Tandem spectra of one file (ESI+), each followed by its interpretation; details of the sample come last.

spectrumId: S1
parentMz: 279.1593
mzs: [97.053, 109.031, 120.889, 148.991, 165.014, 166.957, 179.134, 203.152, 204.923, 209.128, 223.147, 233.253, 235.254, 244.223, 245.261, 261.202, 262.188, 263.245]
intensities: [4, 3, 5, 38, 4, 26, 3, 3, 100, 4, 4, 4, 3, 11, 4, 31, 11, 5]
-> The ion is C16H23O4+. This scan alone may not settle the call. Some main peaks are unassigned, so the spectrum may be mixed. Elutes at 34.8 min.

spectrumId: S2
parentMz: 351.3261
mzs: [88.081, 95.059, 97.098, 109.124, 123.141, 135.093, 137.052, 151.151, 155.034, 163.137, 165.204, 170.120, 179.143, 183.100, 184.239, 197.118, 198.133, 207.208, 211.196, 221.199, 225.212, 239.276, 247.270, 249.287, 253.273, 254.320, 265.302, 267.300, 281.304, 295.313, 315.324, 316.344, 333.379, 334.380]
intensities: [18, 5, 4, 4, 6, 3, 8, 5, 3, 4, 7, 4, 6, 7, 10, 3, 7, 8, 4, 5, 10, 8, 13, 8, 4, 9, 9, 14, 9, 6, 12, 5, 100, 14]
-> Tentative composition C23H43O2+. This scan alone may not settle the call. Some main peaks are unassigned, so the spectrum may be mixed. Elutes at 34.8 min.

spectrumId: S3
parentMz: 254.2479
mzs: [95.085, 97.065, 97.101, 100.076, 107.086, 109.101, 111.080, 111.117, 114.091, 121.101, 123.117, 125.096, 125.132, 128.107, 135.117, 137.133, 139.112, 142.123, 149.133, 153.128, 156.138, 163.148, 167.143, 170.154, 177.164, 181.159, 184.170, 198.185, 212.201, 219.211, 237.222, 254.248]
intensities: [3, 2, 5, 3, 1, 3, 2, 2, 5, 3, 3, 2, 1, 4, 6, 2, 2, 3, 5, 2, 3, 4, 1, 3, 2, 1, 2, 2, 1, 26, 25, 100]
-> A weak lead: FA 16:1 amide, C16H31NO, [M+H]+. (p = 0.57). Elutes at 34.8 min.
Peak formulas, by exact mass: 254.248 C16H32NO+ precursor | 237.222 C16H29O+ (loss of NH3) | 219.211 C16H27+ (loss of H2O + NH3) | 198.185 C12H24NO+ (loss of C4H8) | 184.170 C11H22NO+ (loss of C5H10) | 181.159 C12H21O+ (loss of C4H11N) | 177.164 C13H21+ (loss of C3H11NO) | 170.154 C10H20NO+ (loss of C6H12) | 167.143 C11H19O+ (loss of C5H13N) | 156.138 C9H18NO+ (loss of C7H14) | 153.128 C10H17O+ (loss of C6H15N) | 142.123 C8H16NO+ (loss of C8H16) | 139.112 C9H15O+ (loss of C7H17N) | 137.133 C10H17+ (loss of C6H15NO) | 135.117 C10H15+ (loss of C6H17NO) | 128.107 C7H14NO+ (loss of C9H18) | 125.132 C9H17+ (loss of C7H15NO) | 125.096 C8H13O+ (loss of C8H19N) | 123.117 C9H15+ (loss of C7H17NO) | 121.101 C9H13+ (loss of C7H19NO) | 114.091 C6H12NO+ (loss of C10H20) | 111.117 C8H15+ (loss of C8H17NO) | 111.080 C7H11O+ (loss of C9H21N) | 109.101 C8H13+ (loss of C8H19NO) | 107.086 C8H11+ (loss of C8H21NO) | 100.076 C5H10NO+ (loss of C11H22) | 97.101 C7H13+ (loss of C9H19NO) | 97.065 C6H9O+ (loss of C10H23N) | 95.085 C7H11+ (loss of C9H21NO)

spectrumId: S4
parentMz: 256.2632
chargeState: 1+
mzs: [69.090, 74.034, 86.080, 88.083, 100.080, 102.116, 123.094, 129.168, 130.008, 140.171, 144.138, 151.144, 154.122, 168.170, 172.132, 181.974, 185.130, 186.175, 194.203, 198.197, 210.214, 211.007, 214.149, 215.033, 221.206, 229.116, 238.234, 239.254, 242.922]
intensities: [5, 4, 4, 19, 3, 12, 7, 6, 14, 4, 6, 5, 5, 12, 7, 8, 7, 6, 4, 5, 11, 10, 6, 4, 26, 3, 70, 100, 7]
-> Tentative composition C16H34NO+. Some main peaks are unassigned, so the spectrum may be mixed. Elutes at 35.0 min.

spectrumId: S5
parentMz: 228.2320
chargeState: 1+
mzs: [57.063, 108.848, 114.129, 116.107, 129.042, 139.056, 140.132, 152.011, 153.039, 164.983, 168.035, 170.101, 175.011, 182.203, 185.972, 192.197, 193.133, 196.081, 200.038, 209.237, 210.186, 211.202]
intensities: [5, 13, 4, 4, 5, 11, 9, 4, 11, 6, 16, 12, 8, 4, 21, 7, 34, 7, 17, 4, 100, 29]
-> The ion is C14H30NO+. This scan alone may not settle the call. Some main peaks are unassigned, so the spectrum may be mixed. Elutes at 35.0 min.

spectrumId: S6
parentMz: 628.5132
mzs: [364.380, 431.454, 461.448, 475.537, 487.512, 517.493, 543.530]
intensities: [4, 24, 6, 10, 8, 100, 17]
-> Reads as inorganic or metal-containing ion. This scan alone may not settle the call. (p = 0.78). Elutes at 35.0 min.

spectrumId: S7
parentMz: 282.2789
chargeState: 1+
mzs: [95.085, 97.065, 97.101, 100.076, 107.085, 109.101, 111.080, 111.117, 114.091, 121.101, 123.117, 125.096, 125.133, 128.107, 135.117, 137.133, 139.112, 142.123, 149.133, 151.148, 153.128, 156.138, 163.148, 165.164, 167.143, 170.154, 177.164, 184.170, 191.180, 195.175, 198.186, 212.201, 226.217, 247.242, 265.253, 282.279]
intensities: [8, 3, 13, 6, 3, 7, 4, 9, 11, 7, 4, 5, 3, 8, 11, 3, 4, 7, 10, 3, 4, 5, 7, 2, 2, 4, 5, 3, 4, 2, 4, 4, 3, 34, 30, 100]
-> A weak lead: FA 18:1 amide, C18H35NO, [M+H]+. (p = 0.61). Elutes at 35.1 min.
Peak formulas, by exact mass: 282.279 C18H36NO+ precursor | 265.253 C18H33O+ (loss of NH3) | 247.242 C18H31+ (loss of H2O + NH3) | 226.217 C14H28NO+ (loss of C4H8) | 212.201 C13H26NO+ (loss of C5H10) | 198.186 C12H24NO+ (loss of C6H12) | 195.175 C13H23O+ (loss of C5H13N) | 184.170 C11H22NO+ (loss of C7H14) | 170.154 C10H20NO+ (loss of C8H16) | 167.143 C11H19O+ (loss of C7H17N) | 165.164 C12H21+ (loss of C6H15NO) | 156.138 C9H18NO+ (loss of C9H18) | 153.128 C10H17O+ (loss of C8H19N) | 151.148 C11H19+ (loss of C7H17NO) | 149.133 C11H17+ (loss of C7H19NO) | 142.123 C8H16NO+ (loss of C10H20) | 139.112 C9H15O+ (loss of C9H21N) | 137.133 C10H17+ (loss of C8H19NO) | 135.117 C10H15+ (loss of C8H21NO) | 128.107 C7H14NO+ (loss of C11H22) | 125.133 C9H17+ (loss of C9H19NO) | 125.096 C8H13O+ (loss of C10H23N) | 123.117 C9H15+ (loss of C9H21NO) | 121.101 C9H13+ (loss of C9H23NO) | 114.091 C6H12NO+ (loss of C12H24) | 111.117 C8H15+ (loss of C10H21NO) | 111.080 C7H11O+ (loss of C11H25N) | 109.101 C8H13+ (loss of C10H23NO) | 107.085 C8H11+ (loss of C10H25NO) | 100.076 C5H10NO+ (loss of C13H26) | 97.101 C7H13+ (loss of C11H23NO) | 97.065 C6H9O+ (loss of C12H27N) | 95.085 C7H11+ (loss of C11H25NO)

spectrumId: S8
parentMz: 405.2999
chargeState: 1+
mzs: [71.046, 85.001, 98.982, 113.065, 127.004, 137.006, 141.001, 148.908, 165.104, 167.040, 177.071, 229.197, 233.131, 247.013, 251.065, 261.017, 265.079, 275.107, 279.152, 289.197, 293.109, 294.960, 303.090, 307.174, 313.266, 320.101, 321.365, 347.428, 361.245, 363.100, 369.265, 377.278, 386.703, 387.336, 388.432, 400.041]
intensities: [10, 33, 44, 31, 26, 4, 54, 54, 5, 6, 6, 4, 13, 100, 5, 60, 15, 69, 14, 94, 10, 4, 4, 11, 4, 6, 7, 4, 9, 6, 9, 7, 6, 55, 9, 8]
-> Tentative composition C25H41O4+. This scan alone may not settle the call. Some main peaks are unassigned, so the spectrum may be mixed. Elutes at 35.3 min.

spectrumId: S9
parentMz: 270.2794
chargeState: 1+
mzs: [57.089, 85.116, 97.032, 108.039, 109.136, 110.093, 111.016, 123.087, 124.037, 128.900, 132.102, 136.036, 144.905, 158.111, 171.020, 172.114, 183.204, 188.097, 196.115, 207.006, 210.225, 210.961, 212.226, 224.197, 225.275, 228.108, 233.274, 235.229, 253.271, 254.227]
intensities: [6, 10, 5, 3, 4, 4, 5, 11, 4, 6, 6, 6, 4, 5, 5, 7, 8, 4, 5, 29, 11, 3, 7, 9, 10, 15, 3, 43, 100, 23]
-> Tentative composition C17H36NO+. This scan alone may not settle the call. Some main peaks are unassigned, so the spectrum may be mixed. Elutes at 35.3 min.

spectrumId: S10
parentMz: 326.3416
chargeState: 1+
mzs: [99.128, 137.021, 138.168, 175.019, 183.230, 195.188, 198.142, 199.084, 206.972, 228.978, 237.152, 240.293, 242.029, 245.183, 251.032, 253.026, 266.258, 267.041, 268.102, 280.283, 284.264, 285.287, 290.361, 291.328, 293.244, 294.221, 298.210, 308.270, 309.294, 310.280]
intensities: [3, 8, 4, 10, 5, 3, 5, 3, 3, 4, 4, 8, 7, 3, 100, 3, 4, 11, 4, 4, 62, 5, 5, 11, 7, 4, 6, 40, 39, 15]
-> The ion is C21H44NO+. This scan alone may not settle the call. Elutes at 35.3 min.

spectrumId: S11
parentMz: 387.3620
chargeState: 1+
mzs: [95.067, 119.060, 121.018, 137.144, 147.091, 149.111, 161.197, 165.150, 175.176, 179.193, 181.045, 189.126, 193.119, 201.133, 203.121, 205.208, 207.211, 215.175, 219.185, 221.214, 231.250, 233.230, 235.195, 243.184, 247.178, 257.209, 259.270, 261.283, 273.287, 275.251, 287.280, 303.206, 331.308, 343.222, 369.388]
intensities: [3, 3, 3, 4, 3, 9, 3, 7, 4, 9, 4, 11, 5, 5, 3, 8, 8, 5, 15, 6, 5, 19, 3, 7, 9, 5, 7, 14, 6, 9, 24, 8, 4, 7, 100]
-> The ion is C27H47O+. This scan alone may not settle the call. Some main peaks are unassigned, so the spectrum may be mixed. Elutes at 35.3 min.

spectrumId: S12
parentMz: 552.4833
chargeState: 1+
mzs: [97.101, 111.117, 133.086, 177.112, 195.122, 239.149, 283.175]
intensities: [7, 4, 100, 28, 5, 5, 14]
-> Tentatively CCCCCCCCCCCCCCCCCCOCCOCCOCCOCCOCCOCCO or a related isomer (C30H62O7, [M+NH4]+). (p = 0.56). Elutes at 35.4 min.
Peak formulas, by exact mass: 283.175 C12H27O7+ | 239.149 C10H23O6+ | 195.122 C8H19O5+ | 111.117 C8H15+ | 97.101 C7H13+
Candidates for C30H62O7 [M+NH4]+, with the chance of each: 56% CCCCCCCCCCCCCCCCCCOCCOCCOCCOCCOCCOCCO | 44% not listed

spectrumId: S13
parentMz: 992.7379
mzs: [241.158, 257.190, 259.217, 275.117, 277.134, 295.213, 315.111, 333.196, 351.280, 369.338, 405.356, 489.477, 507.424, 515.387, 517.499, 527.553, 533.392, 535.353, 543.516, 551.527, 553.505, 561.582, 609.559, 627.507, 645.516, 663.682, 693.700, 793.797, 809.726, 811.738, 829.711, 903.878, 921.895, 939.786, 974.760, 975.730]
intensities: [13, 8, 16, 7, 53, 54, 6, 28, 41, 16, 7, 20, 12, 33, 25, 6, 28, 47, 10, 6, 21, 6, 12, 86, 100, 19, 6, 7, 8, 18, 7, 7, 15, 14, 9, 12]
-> Tentative composition C57H102NO12+. (p = 0.56). Elutes at 35.4 min.
Peak formulas, by exact mass: 829.711 C49H97O9+ (loss of C8H5NO3) | 663.682 C48H87+ | 609.559 C42H73O2+ | 517.499 C35H65O2+ | 515.387 C36H51O2+ | 507.424 C28H59O7+ | 405.356 C23H49O5+ | 369.338 C23H45O3+ | 295.213 C14H31O6+ | 257.190 C18H25O+ | 241.158 C17H21O+

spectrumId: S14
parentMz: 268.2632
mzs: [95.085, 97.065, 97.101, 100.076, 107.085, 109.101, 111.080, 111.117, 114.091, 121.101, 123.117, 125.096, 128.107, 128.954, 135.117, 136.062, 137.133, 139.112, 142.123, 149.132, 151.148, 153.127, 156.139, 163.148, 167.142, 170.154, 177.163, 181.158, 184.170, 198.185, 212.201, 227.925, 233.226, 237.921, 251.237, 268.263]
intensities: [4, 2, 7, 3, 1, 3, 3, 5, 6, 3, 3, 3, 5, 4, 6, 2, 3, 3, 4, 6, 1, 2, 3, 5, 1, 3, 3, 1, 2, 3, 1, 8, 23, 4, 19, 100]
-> Likely the lipid FA 17:1 amide (C17H33NO, [M+H]+). (p = 0.80). Elutes at 35.4 min.
Peak formulas, by exact mass: 268.263 C17H34NO+ precursor | 251.237 C17H31O+ (loss of NH3) | 233.226 C17H29+ (loss of H2O + NH3) | 212.201 C13H26NO+ (loss of C4H8) | 198.185 C12H24NO+ (loss of C5H10) | 184.170 C11H22NO+ (loss of C6H12) | 181.158 C12H21O+ (loss of C5H13N) | 170.154 C10H20NO+ (loss of C7H14) | 167.142 C11H19O+ (loss of C6H15N) | 156.139 C9H18NO+ (loss of C8H16) | 153.127 C10H17O+ (loss of C7H17N) | 151.148 C11H19+ (loss of C6H15NO) | 142.123 C8H16NO+ (loss of C9H18) | 139.112 C9H15O+ (loss of C8H19N) | 137.133 C10H17+ (loss of C7H17NO) | 135.117 C10H15+ (loss of C7H19NO) | 128.107 C7H14NO+ (loss of C10H20) | 125.096 C8H13O+ (loss of C9H21N) | 123.117 C9H15+ (loss of C8H19NO) | 121.101 C9H13+ (loss of C8H21NO) | 114.091 C6H12NO+ (loss of C11H22) | 111.117 C8H15+ (loss of C9H19NO) | 111.080 C7H11O+ (loss of C10H23N) | 109.101 C8H13+ (loss of C9H21NO) | 107.085 C8H11+ (loss of C9H23NO) | 100.076 C5H10NO+ (loss of C12H24) | 97.101 C7H13+ (loss of C10H21NO) | 97.065 C6H9O+ (loss of C11H25N) | 95.085 C7H11+ (loss of C10H23NO)

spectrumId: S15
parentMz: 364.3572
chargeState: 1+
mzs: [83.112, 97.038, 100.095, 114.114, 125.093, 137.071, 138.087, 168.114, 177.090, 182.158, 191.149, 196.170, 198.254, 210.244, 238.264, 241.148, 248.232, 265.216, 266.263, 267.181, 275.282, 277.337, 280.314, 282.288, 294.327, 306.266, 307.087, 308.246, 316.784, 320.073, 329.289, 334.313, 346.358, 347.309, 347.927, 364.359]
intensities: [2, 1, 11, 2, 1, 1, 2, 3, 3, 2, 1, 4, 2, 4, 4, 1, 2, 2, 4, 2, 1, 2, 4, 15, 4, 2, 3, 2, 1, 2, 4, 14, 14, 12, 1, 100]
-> Tentative composition C24H46NO+. This scan alone may not settle the call. Elutes at 35.6 min.

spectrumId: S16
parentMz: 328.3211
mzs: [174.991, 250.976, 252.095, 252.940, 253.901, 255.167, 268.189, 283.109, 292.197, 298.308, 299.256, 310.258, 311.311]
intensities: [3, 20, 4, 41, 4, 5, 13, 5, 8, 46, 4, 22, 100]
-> Tentative composition C20H42NO2+. Some main peaks are unassigned, so the spectrum may be mixed. Elutes at 35.6 min.

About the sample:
Species: Homo sapiens
MS platform: LTQ Orbitrap Velos
Method: lipidomics, positive mode
Time: 12 hours
Treatment: icMERS-CoV infection
Material: Calu-3 2B4 cells
Project: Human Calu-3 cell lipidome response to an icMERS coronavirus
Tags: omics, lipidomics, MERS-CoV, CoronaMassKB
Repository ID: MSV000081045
